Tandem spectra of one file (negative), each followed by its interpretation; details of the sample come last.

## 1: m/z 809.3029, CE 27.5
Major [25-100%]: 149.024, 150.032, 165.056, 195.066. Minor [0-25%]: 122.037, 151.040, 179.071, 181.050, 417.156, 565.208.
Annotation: [M-H]- of C42H50O16; a weak lead is COc1cc(C(O)C(CO)Oc2c(OC)cc(C3OCC4C(c5cc(OC)c(OC(CO)C(O)c6ccc(O)c(OC)c6)c(OC)c5)OCC34)cc2OC)ccc1O or something close to it.
Annotated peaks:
- m/z 565.208 C31H33O10-
- m/z 417.156 C22H25O8-
- m/z 195.066 C10H11O4-
- m/z 181.050 C9H9O4-
- m/z 179.071 C10H11O3-
- m/z 165.056 C9H9O3-
- m/z 151.040 C8H7O3-
- m/z 150.032 C8H6O3-•
- m/z 149.024 C8H5O3-
- m/z 122.037 C7H6O2-•
Chance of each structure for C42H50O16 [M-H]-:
- COc1cc(C(O)C(CO)Oc2c(OC)cc(C3OCC4C(c5cc(OC)c(OC(CO)C(O)c6ccc(O)c(OC)c6)c(OC)c5)OCC34)cc2OC)ccc1O (0.17)
- COc1cc(C(O)C(CO)Oc2ccc(C(O)C(CO)Oc3c(OC)cc(C4OCC5C(c6cc(OC)c(O)c(OC)c6)OCC45)cc3OC)cc2OC)ccc1O (0.08)
- COc1cc(C(O)C(CO)Oc2c(OC)cc(C3OCC4C(c5cc(OC)c(OC(CO)C(O)c6cccc(O)c6OC)c(OC)c5)OCC34)cc2OC)ccc1O (0.03)
- none of these (0.72)

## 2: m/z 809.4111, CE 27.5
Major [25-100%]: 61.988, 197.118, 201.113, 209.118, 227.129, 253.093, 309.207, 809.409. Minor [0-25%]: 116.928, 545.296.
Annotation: Unknown.

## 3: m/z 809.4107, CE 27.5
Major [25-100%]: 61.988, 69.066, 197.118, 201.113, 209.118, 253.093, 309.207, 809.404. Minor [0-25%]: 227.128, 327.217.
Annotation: No annotation.

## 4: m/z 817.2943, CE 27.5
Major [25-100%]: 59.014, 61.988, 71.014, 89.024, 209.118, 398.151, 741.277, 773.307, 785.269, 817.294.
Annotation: Losses from the precursor: CH4O to 785.269, CO2 to 773.307. Small ions: 89.024 C3H5O3-, 71.014 C3H3O2-, 59.014 C2H3O2-. Possible markers: 89.024 (lactate).

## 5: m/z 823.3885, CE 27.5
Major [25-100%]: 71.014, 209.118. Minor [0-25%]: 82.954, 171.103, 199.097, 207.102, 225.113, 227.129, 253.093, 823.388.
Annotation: Small ions: 171.103 C9H15O3-, 71.014 C3H3O2-.

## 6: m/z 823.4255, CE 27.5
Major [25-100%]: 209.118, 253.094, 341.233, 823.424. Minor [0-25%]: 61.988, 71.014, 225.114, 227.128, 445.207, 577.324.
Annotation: Small ions: 71.014 C3H3O2-.

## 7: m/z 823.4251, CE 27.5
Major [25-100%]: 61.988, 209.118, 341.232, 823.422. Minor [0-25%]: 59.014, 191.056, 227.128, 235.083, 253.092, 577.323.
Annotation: Small ions: 59.014 C2H3O2-.

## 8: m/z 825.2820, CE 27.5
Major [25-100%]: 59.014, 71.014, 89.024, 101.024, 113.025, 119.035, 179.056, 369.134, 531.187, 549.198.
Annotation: Tentative composition C38H49O20-.
Annotated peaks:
- m/z 549.198 C27H33O12-
- m/z 531.187 C27H31O11-
- m/z 369.134 C21H21O6-
- m/z 179.056 C6H11O6-
- m/z 119.035 C4H7O4-
- m/z 113.025 C5H5O3-
- m/z 101.024 C4H5O3-
- m/z 89.024 C3H5O3-
- m/z 71.014 C3H3O2-
- m/z 59.014 C2H3O2-

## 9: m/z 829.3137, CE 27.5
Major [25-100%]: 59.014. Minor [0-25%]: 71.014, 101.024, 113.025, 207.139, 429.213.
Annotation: Tentative composition C38H53O20-.
Annotated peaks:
- m/z 429.213 C21H33O9-
- m/z 207.139 C13H19O2-
- m/z 113.025 C5H5O3-
- m/z 101.024 C4H5O3-
- m/z 71.014 C3H3O2-
- m/z 59.014 C2H3O2-

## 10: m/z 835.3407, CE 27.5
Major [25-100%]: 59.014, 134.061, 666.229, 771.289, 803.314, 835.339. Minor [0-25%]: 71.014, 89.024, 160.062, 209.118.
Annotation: Tentative composition C42H51N4O14-.
Annotated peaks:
- m/z 835.339 C42H51N4O14- (precursor)
- m/z 803.314 C41H47N4O13- loss of CH4O
- m/z 771.289 C40H43N4O12- loss of C2H8O2
- m/z 666.229 C33H36N3O12- loss of C9H15NO2
- m/z 209.118 C12H17O3-
- m/z 160.062 C6H10NO4-
- m/z 134.061 C8H8NO-
- m/z 89.024 C3H5O3-
- m/z 71.014 C3H3O2-
- m/z 59.014 C2H3O2-

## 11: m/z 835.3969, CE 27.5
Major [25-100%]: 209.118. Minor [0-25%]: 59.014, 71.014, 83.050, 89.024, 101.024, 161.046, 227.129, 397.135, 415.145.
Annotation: Small ions: 161.046 C6H9O5-, 101.024 C4H5O3-, 89.024 C3H5O3-, 83.050 C5H7O-, 71.014 C3H3O2-, 59.014 C2H3O2-.

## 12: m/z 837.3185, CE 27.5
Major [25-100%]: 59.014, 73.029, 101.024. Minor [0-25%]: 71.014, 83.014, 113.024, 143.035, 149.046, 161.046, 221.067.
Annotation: Small ions: 161.046 C6H9O5-, 149.046 C5H9O5-, 113.024 C5H5O3-, 101.024 C4H5O3-, 83.014 C4H3O2-, 73.029 C3H5O2-, 71.014 C3H3O2-, 59.014 C2H3O2-. Possible markers: 161.046 (hexose fragment).

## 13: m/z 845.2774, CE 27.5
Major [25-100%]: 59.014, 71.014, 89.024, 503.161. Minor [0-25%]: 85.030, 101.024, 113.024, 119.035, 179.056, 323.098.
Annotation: Small ions: 119.035 C4H7O4-, 113.024 C5H5O3-, 101.024 C4H5O3-, 89.024 C3H5O3-, 85.030 C4H5O2-, 71.014 C3H3O2-, 59.014 C2H3O2-. Possible markers: 113.024 (hexuronic acid or hexose fragment), 89.024 (lactate).

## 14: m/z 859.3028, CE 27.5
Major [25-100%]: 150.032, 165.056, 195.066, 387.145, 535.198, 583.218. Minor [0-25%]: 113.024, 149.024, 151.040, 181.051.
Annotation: Likely formula C41H50O17 ([M+HCOO]-, ion C42H51O19-).
Annotated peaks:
- m/z 583.218 C31H35O11-
- m/z 535.198 C30H31O9-
- m/z 387.145 C21H23O7-
- m/z 195.066 C10H11O4-
- m/z 181.051 C9H9O4-
- m/z 165.056 C9H9O3-
- m/z 151.040 C8H7O3-
- m/z 150.032 C8H6O3-•
- m/z 149.024 C8H5O3-
- m/z 113.024 C5H5O3-

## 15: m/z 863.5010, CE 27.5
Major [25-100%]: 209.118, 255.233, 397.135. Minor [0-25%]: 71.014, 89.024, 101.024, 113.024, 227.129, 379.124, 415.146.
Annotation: Tentative composition C43H75O17-.
Annotated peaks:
- m/z 415.146 C15H27O13-
- m/z 397.135 C15H25O12-
- m/z 379.124 C15H23O11-
- m/z 255.233 C16H31O2-
- m/z 227.129 C12H19O4-
- m/z 209.118 C12H17O3-
- m/z 113.024 C5H5O3-
- m/z 101.024 C4H5O3-
- m/z 89.024 C3H5O3-
- m/z 71.014 C3H3O2-

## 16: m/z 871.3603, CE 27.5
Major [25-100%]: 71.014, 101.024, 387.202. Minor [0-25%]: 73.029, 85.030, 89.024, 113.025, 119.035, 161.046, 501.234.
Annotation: Tentative composition C41H59O20-.
Annotated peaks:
- m/z 501.234 C24H37O11-
- m/z 387.202 C19H31O8-
- m/z 161.046 C6H9O5-
- m/z 119.035 C4H7O4-
- m/z 113.025 C5H5O3-
- m/z 101.024 C4H5O3-
- m/z 89.024 C3H5O3-
- m/z 85.030 C4H5O2-
- m/z 73.029 C3H5O2-
- m/z 71.014 C3H3O2-

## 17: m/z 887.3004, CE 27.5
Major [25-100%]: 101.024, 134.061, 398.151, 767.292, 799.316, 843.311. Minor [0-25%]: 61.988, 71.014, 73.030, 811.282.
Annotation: Losses from the precursor: CO2 to 843.311. Small ions: 101.024 C4H5O3-, 73.030 C3H5O2-, 71.014 C3H3O2-.

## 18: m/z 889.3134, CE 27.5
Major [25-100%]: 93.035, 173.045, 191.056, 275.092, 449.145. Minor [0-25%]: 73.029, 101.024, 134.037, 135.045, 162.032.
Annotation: Small ions: 101.024 C4H5O3-, 93.035 C6H5O-, 73.029 C3H5O2-. Possible markers: 93.035 (phenolate).

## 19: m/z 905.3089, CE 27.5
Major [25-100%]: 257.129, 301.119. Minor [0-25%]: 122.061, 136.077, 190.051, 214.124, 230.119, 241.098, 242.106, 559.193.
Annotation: Small ions: 136.077 C8H10NO-, 122.061 C7H8NO-.

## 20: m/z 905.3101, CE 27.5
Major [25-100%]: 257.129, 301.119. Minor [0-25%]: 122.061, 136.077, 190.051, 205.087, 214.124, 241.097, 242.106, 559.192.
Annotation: Small ions: 136.077 C8H10NO-, 122.061 C7H8NO-.

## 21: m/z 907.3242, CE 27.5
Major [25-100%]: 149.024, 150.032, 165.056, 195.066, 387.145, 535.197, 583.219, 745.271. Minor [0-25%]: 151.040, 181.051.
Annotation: [M-H]- of C43H56O21; a weak lead is COc1cc(C(O)C(CO)Oc2c(OC)cc(C3OCC4C(c5ccc(OC6OC(CO)C(O)C(O)C6O)c(OC)c5)OCC34)cc2OC)ccc1OC1OC(CO)C(O)C(O)C1O or something close to it.
Annotated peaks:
- m/z 745.271 C37H45O16- loss of C6H10O5
- m/z 583.219 C31H35O11-
- m/z 535.197 C30H31O9-
- m/z 387.145 C21H23O7-
- m/z 195.066 C10H11O4-
- m/z 181.051 C9H9O4-
- m/z 165.056 C9H9O3-
- m/z 151.040 C8H7O3-
- m/z 150.032 C8H6O3-•
- m/z 149.024 C8H5O3-
Chance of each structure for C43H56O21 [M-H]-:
- COc1cc(C(O)C(CO)Oc2c(OC)cc(C3OCC4C(c5ccc(OC6OC(CO)C(O)C(O)C6O)c(OC)c5)OCC34)cc2OC)ccc1OC1OC(CO)C(O)C(O)C1O (0.20)
- COc1cc(C2OCC3C(c4cc(OC)c(O)c(C(CO)C(O)c5cc(OC)c(OC6OC(CO)C(O)C(O)C6O)c(OC)c5)c4)OCC23)ccc1OC1OC(CO)C(O)C(O)C1O (0.09)
- none of these (0.71)

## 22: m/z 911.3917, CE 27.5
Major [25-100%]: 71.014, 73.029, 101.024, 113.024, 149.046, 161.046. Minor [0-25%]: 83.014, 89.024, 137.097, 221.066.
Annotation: Tentative composition C44H63O20-.
Annotated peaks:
- m/z 221.066 C8H13O7-
- m/z 161.046 C6H9O5-
- m/z 149.046 C5H9O5-
- m/z 137.097 C9H13O-
- m/z 113.024 C5H5O3-
- m/z 101.024 C4H5O3-
- m/z 89.024 C3H5O3-
- m/z 83.014 C4H3O2-
- m/z 73.029 C3H5O2-
- m/z 71.014 C3H3O2-
Chance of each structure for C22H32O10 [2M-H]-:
- CC1=CC(=O)CC(C)(C)C1C=CC(C)OC1OC(COC(=O)CC(=O)O)C(O)C(O)C1O (in silico) (0.18)
- none of these (0.82)

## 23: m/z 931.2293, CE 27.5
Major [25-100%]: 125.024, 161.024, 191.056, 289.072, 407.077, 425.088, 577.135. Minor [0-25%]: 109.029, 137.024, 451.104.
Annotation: Likely formula C45H42O19 ([M+HCOO]-, ion C46H43O21-).
Annotated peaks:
- m/z 577.135 C30H25O12-
- m/z 451.104 C24H19O9-
- m/z 425.088 C22H17O9-
- m/z 407.077 C22H15O8-
- m/z 289.072 C15H13O6-
- m/z 191.056 C7H11O6-
- m/z 161.024 C9H5O3-
- m/z 137.024 C7H5O3-
- m/z 125.024 C6H5O3-
- m/z 109.029 C6H5O2-

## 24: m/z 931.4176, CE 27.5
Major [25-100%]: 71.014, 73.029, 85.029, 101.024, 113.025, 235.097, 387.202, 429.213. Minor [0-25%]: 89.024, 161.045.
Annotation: Small ions: 113.025 C5H5O3-, 101.024 C4H5O3-, 89.024 C3H5O3-, 85.029 C4H5O2-, 73.029 C3H5O2-, 71.014 C3H3O2-. Possible markers: 113.025 (hexuronic acid or hexose fragment), 89.024 (lactate).

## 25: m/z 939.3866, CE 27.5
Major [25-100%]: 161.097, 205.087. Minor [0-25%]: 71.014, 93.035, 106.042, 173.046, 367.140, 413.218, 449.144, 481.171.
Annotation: Small ions: 93.035 C6H5O-, 71.014 C3H3O2-.

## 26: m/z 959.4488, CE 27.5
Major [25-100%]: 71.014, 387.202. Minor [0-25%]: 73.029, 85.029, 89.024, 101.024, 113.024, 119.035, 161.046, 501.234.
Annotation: Tentative composition C46H71O21-.
Annotated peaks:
- m/z 501.234 C24H37O11-
- m/z 387.202 C19H31O8-
- m/z 161.046 C6H9O5-
- m/z 119.035 C4H7O4-
- m/z 113.024 C5H5O3-
- m/z 101.024 C4H5O3-
- m/z 89.024 C3H5O3-
- m/z 85.029 C4H5O2-
- m/z 73.029 C3H5O2-
- m/z 71.014 C3H3O2-

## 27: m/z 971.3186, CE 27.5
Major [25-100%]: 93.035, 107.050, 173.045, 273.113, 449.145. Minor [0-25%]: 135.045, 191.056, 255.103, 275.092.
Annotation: Small ions: 107.050 C7H7O-, 93.035 C6H5O-. Possible markers: 93.035 (phenolate).

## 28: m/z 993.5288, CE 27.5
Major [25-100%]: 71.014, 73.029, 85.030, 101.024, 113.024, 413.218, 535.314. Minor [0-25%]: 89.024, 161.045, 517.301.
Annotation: Small ions: 113.024 C5H5O3-, 101.024 C4H5O3-, 89.024 C3H5O3-, 85.030 C4H5O2-, 73.029 C3H5O2-, 71.014 C3H3O2-. Possible markers: 113.024 (hexuronic acid or hexose fragment), 89.024 (lactate).

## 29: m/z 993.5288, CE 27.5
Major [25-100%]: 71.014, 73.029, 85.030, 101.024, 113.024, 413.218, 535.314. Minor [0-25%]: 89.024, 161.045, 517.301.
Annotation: Small ions: 113.024 C5H5O3-, 101.024 C4H5O3-, 89.024 C3H5O3-, 85.030 C4H5O2-, 73.029 C3H5O2-, 71.014 C3H3O2-. Possible markers: 113.024 (hexuronic acid or hexose fragment), 89.024 (lactate).

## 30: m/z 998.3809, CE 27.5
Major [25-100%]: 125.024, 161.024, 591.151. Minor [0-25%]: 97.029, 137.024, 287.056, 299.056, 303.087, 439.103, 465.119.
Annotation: Small ions: 125.024 C6H5O3-, 97.029 C5H5O2-.

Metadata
Source given for the study: Stemona japonica
MS platform: Q Exactive
Study: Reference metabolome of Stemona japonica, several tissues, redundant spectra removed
